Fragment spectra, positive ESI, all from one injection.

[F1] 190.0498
116.0497 4
162.0549 100 C9H8NO2+ (CO lost)
163.0583 2
175.0628 1
190.0497 31 precursor
[M+H]+ of C10H7NO3; best candidate, uncertain: Kynurenic acid, O=C(O)c1cc(=O)c2ccccc2[nH]1. Confidence 0.65. CE 27.5.
Candidates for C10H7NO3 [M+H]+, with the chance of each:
- Kynurenic acid, O=C(O)c1cc(=O)c2ccccc2[nH]1 65%
- 8-hydroxy-2-quinolinecarboxylic acid, O=C(O)c1ccc2cccc(O)c2n1 5%
- other 30%

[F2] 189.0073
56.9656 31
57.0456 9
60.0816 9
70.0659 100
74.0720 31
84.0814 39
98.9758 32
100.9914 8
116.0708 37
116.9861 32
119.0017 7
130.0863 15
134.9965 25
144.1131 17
Precursor loses C5H8O4 to 56.9656. CE 27.5.

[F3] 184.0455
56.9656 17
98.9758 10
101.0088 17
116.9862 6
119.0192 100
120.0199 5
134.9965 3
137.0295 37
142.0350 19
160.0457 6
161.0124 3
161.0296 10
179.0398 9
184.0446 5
Probably not a sample metabolite as such: magnesium adduct ion, MgC6H10NO4+. Confidence 0.63. CE 27.5.

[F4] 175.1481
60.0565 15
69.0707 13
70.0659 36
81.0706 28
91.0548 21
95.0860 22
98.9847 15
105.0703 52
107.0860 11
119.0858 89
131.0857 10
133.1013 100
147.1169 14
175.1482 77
Precursor loses C2H4 to 147.1169, C3H6 to 133.1013, C4H8 to 119.0858, C5H8 to 107.0860. Fragments with one fitting formula: 147.1169 C11H15+, 133.1013 C10H13+, 131.0857 C10H11+, 119.0858 C9H11+, 107.0860 C8H11+, 105.0703 C8H9+, 95.0860 C7H11+, 91.0548 C7H7+. Commonly read as 91.0548 (benzyl or tropylium), though other structures fit. CE 27.5.

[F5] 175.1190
60.0565 39
70.0659 100 C4H8N+ (C2H7N3O2 lost)
71.0499 2
71.0692 1
72.0816 5 C4H10N+ (C2H5N3O2 lost)
112.0872 4 C5H10N3+ (CH5NO2 lost)
115.0587 2
116.0709 30 C5H10NO2+ (CH5N3 lost)
130.0976 14 C5H12N3O+ (CH3NO lost)
157.1086 1
158.0925 8 C6H12N3O2+ (NH3 lost)
175.1190 24 precursor
[M+H]+ of C6H14N4O2; best candidate, uncertain: Arginine, NC(N)=NCCCC(N)C(=O)O. Likely class: Carboxylic acids and derivatives. Confidence 0.69. CE 27.5.
Candidates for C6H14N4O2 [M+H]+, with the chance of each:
- Arginine, NC(N)=NCCCC(N)C(=O)O 69%
- other 31%

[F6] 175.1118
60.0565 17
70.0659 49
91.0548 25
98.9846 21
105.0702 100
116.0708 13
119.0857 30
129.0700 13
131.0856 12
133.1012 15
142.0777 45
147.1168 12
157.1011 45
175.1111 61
Precursor loses H2O to 157.1011, CO to 147.1168, C2H2O to 133.1012, C2H6O to 129.0700. Fragments with one fitting formula: 157.1011 C12H13+, 147.1168 C11H15+, 133.1012 C10H13+, 131.0856 C10H11+, 129.0700 C10H9+, 119.0857 C9H11+, 105.0702 C8H9+, 91.0548 C7H7+. Commonly read as 91.0548 (benzyl or tropylium), though other structures fit. CE 27.5.

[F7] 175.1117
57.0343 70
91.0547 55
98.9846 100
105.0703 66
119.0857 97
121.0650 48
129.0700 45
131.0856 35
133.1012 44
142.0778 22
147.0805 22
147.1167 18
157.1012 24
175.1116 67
Precursor loses H2O to 157.1012, C2H4 to 147.0805, C2H2O to 133.1012, C2H6O to 129.0700. Fragments with one fitting formula: 157.1012 C12H13+, 147.1167 C11H15+, 133.1012 C10H13+, 131.0856 C10H11+, 129.0700 C10H9+, 121.0650 C8H9O+, 119.0857 C9H11+, 105.0703 C8H9+, 91.0547 C7H7+. Commonly read as 91.0547 (benzyl or tropylium), though other structures fit. CE 27.5.

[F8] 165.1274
67.0550 21 C5H7+ (C6H10O lost)
81.0705 21 C6H9+ (C5H8O lost)
91.0548 42 C7H7+ (C4H10O lost)
95.0497 31 C6H7O+ (C5H10 lost)
95.0861 19 C7H11+ (C4H6O lost)
105.0703 14 C8H9+ (C3H8O lost)
107.0859 25 C8H11+ (C3H6O lost)
109.0652 18 C7H9O+ (C4H8 lost)
119.0494 50
119.0857 26 C9H11+ (C2H6O lost)
123.0807 26 C8H11O+ (C3H6 lost)
123.1169 15 C9H15+ (C2H2O lost)
147.0440 100
165.1274 53 precursor
The ion is C11H17O+. Confidence 1.00. CE 27.5.

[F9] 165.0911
79.0549 21 C6H7+ (C4H6O2 lost)
91.0548 10 C7H7+ (C3H6O2 lost)
95.0497 13 C6H7O+ (C4H6O lost)
103.0547 12 C8H7+ (C2H6O2 lost)
105.0703 100 C8H9+ (C2H4O2 lost)
109.0651 8 C7H9O+ (C3H4O lost)
119.0192 13
119.0494 9 C8H7O+ (C2H6O lost)
122.0364 6
133.0649 71 C9H9O+ (CH4O lost)
137.0597 94 C8H9O2+ (C2H4 lost)
142.0350 8
147.0441 16
165.0910 24 precursor
Likely Isoeugenol, CC=Cc1ccc(O)c(OC)c1 or a close isomer (C10H12O2, [M+H]+). Likely class: Phenols. Confidence 0.73. CE 27.5.
Candidates, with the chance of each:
- Isoeugenol, CC=Cc1ccc(O)c(OC)c1 as [M+H]+ 34%
- 4-(1-hydroxypropyl)-2-methoxyphenol, CCC(O)c1ccc(O)c(OC)c1 as [M+H-H2O]+ 9%
- 4-[(2S)-2-hydroxypropyl]-2-methoxyphenol, COc1cc(CC(C)O)ccc1O as [M+H-H2O]+ 5%
- 2-methoxy-5-[(E)-prop-1-enyl]phenol, CC=Cc1ccc(OC)c(O)c1 as [M+H]+ 3%
- other 49%

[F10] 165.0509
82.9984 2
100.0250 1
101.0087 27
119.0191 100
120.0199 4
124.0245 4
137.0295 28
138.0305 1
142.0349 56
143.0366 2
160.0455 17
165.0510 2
Probably not a sample metabolite as such: magnesium adduct ion, MgC6H9N2O2+. Confidence 0.76. CE 27.5.

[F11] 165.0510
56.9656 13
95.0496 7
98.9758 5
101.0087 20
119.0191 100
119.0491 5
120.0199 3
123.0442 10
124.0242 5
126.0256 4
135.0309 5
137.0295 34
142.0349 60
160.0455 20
Probably not a sample metabolite as such: magnesium adduct ion, MgC6H9N2O2+. Confidence 0.76. CE 27.5.

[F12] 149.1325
55.0551 10 C4H7+ (C7H10 lost)
65.0394 91 C5H5+ (C6H12 lost)
79.0549 20 C6H7+ (C5H10 lost)
81.0705 16 C6H9+ (C5H8 lost)
91.0549 25 C7H7+ (C4H10 lost)
93.0340 20
93.0704 49 C7H9+ (C4H8 lost)
105.0702 10 C8H9+ (C3H8 lost)
107.0860 31 C8H11+ (C3H6 lost)
111.0444 19
121.0286 100
121.0396 24
121.1013 16 C9H13+ (C2H4 lost)
149.1327 11 precursor
The ion is C11H17+. Confidence 1.00. CE 27.5.

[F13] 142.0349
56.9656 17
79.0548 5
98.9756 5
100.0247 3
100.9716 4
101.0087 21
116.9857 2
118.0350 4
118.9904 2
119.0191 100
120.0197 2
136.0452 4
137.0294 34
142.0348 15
Probably not a sample metabolite as such: magnesium adduct ion, MgC4H8NO3+. Confidence 0.95. CE 27.5.

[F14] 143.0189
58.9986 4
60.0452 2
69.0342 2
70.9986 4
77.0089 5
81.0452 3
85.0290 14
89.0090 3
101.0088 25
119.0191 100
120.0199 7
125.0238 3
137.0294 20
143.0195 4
Probably not a sample metabolite as such: magnesium adduct ion, MgC4H7O4+. Confidence 0.52. CE 27.5.

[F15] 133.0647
53.0394 8 C4H5+ (C5H4O lost)
55.0187 5 C3H3O+ (C6H6 lost)
65.0393 5 C5H5+ (C4H4O lost)
66.0472 7
79.0549 41 C6H7+ (C3H2O lost)
90.0470 15 C7H6+•
91.0548 9 C7H7+ (C2H2O lost)
95.0495 9 C6H7O+ (C3H2 lost)
103.0547 31 C8H7+ (CH2O lost)
105.0702 100 C8H9+ (CO lost)
106.0735 5
115.0546 4
118.0415 41 C8H6O+•
133.0648 73 precursor
Ion C9H9O+, likely [M+H]+ of C9H8O; structure open. Confidence 0.71. CE 27.5.
Candidates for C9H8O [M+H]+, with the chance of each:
- 6-methyl-1-benzofuran, Cc1ccc2ccoc2c1 4%
- 4-Methylbenzofuran, Cc1cccc2occc12 3%
- 5-methyl-1-benzofuran, Cc1ccc2occc2c1 3%
- other 90%

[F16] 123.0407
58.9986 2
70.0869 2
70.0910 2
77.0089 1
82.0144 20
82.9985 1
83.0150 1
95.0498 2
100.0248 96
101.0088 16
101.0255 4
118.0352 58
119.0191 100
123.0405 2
Probably not a sample metabolite as such: magnesium adduct ion, MgC4H7N2O+. Confidence 0.82. CE 27.5.

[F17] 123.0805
53.0394 12 C4H5+ (C4H6O lost)
55.0551 16 C4H7+ (C4H4O lost)
67.0550 66 C5H7+ (C3H4O lost)
79.0549 22 C6H7+ (C2H4O lost)
80.0502 20
81.0705 100 C6H9+ (C2H2O lost)
83.0610 9
93.0704 13 C7H9+ (CH2O lost)
95.0496 85 C6H7O+ (C2H4 lost)
95.0860 60 C7H11+ (CO lost)
96.0450 13
108.0573 14 C7H8O+•
112.0395 9
123.0810 35 precursor
Ion C8H11O+, likely [M+H]+ of C8H10O; structure open. Confidence 0.82. CE 27.5.
Candidates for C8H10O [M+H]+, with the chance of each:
- 4-Ethylphenol, CCc1ccc(O)cc1 6%
- 2-Phenylethanol, OCCc1ccccc1 3%
- 2-Ethylphenol, CCc1ccccc1O 3%
- other 88%

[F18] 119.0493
53.0394 1
59.0612 6
65.0394 14 C5H5+ (C3H2O lost)
79.0549 3
87.0559 1
91.0548 100 C7H7+ (CO lost)
92.0582 3
93.0704 3
95.0495 2
103.0547 5
104.0625 3
115.0547 2
117.0702 9
119.0494 18 precursor
The ion is C8H7O+. Confidence 1.00. CE 27.5.
Candidates, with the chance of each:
- Phenylacetic acid, O=C(O)Cc1ccccc1 as [M+H-H2O]+ 30%
- 4-ethenylidenecyclohexa-2,5-dien-1-one, C=C=C1C=CC(=O)C=C1 as [M+H]+ 4%
- other 66%

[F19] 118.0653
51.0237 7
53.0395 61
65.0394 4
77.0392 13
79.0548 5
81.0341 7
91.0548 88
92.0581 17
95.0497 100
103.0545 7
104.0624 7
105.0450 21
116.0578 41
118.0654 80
Precursor loses HCN to 91.0548. Fragments with one fitting formula: 103.0545 C8H7+, 91.0548 C7H7+. Commonly read as 91.0548 (benzyl or tropylium), though other structures fit. CE 27.5.

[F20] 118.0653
51.0236 5 C4H3+ (C4H5N lost)
53.0394 35 C4H5+ (C4H3N lost)
65.0394 5 C5H5+ (C3H3N lost)
72.0814 4
77.0391 6 C6H5+ (C2H3N lost)
79.0549 6 C6H7+ (C2HN lost)
81.0341 4
91.0547 100 C7H7+ (HCN lost)
95.0496 69
103.0546 10
104.0624 10
105.0451 16
116.0577 6
118.0654 46 precursor
Ion formula probably C8H8N+. Confidence 0.64. CE 27.5.

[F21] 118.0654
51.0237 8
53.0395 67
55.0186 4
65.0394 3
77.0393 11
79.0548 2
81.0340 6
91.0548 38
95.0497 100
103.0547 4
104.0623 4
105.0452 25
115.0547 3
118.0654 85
Ion formula probably C8H8N+. CE 27.5.

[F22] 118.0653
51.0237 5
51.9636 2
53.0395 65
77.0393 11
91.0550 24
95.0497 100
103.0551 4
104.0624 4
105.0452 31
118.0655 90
Ion formula probably C8H8N+. CE 27.5.

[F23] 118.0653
51.0239 6 C4H3+ (C4H5N lost)
53.0395 43 C4H5+ (C4H3N lost)
65.0395 5 C5H5+ (C3H3N lost)
77.0393 11 C6H5+ (C2H3N lost)
79.0550 5 C6H7+ (C2HN lost)
91.0548 100 C7H7+ (HCN lost)
92.0580 11
95.0497 73
103.0547 11
104.0625 10
105.0452 20
115.0546 7
116.0578 20
118.0655 68 precursor
Ion formula probably C8H8N+. Confidence 0.64. CE 27.5.

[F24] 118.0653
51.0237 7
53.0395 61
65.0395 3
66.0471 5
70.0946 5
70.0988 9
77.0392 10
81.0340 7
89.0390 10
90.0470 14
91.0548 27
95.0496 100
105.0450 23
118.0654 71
Ion formula probably C8H8N+. CE 27.5.

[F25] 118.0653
51.0237 5 C4H3+ (C4H5N lost)
53.0394 41 C4H5+ (C4H3N lost)
77.0391 7 C6H5+ (C2H3N lost)
79.0549 6 C6H7+ (C2HN lost)
81.0340 5
91.0548 100 C7H7+ (HCN lost)
93.0704 5
95.0497 63
103.0547 15
104.0624 13
105.0452 16
115.0547 5
116.0579 7
118.0655 53 precursor
Ion formula probably C8H8N+. Confidence 0.64. CE 27.5.

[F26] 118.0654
51.0237 7 C4H3+ (C4H5N lost)
53.0394 64 C4H5+ (C4H3N lost)
77.0393 10 C6H5+ (C2H3N lost)
79.0549 6 C6H7+ (C2HN lost)
81.0341 5
91.0548 73 C7H7+ (HCN lost)
93.0706 5
95.0497 100
103.0547 8
104.0624 9
105.0450 27
115.0543 4
116.0581 4
118.0655 80
Ion formula probably C8H8N+. Confidence 0.64. CE 27.5.

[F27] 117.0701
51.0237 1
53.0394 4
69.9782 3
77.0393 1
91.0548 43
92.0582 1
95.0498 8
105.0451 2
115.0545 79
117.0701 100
The ion is C9H9+. CE 27.5.

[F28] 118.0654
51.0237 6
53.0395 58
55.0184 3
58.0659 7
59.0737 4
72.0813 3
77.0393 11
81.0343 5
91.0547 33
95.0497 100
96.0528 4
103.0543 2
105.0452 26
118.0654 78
Ion formula probably C8H8N+. CE 27.5.

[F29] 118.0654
51.0238 9 C4H3+ (C4H5N lost)
53.0395 51 C4H5+ (C4H3N lost)
65.0393 7 C5H5+ (C3H3N lost)
76.9337 12
77.0393 10 C6H5+ (C2H3N lost)
79.0549 5 C6H7+ (C2HN lost)
81.0341 6
91.0548 100 C7H7+ (HCN lost)
93.0704 4
95.0497 90
103.0547 6
104.0626 7
105.0451 22
118.0655 81
Ion formula probably C8H8N+. Confidence 0.64. CE 27.5.

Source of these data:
Source given for the study: Liriodendron chinense
Instrument: Q Exactive
Data set: Reference metabolome of Liriodendron chinense, several tissues, redundant spectra removed
